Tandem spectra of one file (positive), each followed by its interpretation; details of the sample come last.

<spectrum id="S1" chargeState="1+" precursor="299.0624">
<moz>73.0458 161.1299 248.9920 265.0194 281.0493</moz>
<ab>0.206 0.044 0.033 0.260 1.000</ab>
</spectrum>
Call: Likely siloxane background ion. Retention time: 20.3 min.

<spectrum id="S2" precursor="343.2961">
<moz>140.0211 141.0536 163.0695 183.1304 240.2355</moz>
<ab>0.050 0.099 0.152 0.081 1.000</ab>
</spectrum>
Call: Best ion formula, uncertain: C19H39N2O3+. Much of the strong signal is not assigned to this ion. Retention time: 24.3 min.

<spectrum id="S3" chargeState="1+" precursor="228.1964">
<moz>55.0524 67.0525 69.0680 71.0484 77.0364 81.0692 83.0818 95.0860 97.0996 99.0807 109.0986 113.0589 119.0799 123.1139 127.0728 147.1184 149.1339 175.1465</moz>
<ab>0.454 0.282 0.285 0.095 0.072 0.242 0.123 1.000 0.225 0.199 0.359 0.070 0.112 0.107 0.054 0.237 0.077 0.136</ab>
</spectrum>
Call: Ion formula C13H26NO2+; adduct and structure open. A better scan would help confirm this. Much of the strong signal is not assigned to this ion. Retention time: 21.7 min.

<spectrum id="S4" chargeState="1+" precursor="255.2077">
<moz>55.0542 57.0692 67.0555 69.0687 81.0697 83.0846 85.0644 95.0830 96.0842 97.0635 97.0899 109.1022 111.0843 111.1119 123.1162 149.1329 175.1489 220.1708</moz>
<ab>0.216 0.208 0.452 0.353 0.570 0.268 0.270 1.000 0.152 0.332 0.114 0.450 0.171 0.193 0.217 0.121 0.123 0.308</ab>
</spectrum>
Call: Mass differences fit H2O + NH3 to 220.1708. Low-mass fragments fit 149.1329 C11H17+, 123.1162 C9H15+, 83.0846 C6H11+, 81.0697 C6H9+, 69.0687 C5H9+, 57.0692 C4H9+, 55.0542 C4H7+. Formula: undetermined. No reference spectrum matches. Retention time: 21.3 min.

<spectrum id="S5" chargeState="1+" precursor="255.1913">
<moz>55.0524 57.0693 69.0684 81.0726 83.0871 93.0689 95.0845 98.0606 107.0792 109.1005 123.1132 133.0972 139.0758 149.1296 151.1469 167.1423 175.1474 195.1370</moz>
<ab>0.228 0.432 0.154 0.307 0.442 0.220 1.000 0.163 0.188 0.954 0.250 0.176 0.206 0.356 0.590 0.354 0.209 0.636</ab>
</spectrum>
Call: Low-mass fragments fit 57.0693 C4H9+. Formula: undetermined. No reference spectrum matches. Retention time: 21.7 min.

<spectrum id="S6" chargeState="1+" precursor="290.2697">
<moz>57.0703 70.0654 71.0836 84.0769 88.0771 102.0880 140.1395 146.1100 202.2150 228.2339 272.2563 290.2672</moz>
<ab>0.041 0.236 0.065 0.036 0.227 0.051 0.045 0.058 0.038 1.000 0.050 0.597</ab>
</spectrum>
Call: Best ion formula, uncertain: C16H36NO3+. The call may need more than this one scan. Retention time: 20.5 min.

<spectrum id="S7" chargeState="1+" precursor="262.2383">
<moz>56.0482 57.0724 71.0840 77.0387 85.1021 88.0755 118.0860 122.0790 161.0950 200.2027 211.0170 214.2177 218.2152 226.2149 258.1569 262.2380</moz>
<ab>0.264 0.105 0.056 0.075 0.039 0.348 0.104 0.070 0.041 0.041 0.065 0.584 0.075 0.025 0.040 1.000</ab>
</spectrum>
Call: Ion formula C14H32NO3+; adduct and structure open. A better scan would help confirm this. Retention time: 20.8 min.

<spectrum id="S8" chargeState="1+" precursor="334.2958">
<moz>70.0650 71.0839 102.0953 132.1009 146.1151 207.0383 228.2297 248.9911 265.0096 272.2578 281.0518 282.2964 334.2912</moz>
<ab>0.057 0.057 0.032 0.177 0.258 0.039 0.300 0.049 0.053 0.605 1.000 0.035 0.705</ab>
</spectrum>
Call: Likely siloxane background ion. Retention time: 21.0 min.

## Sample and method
Acquired on: 6530A Q-TOF LC/MS
Sample: run type: blank
Title: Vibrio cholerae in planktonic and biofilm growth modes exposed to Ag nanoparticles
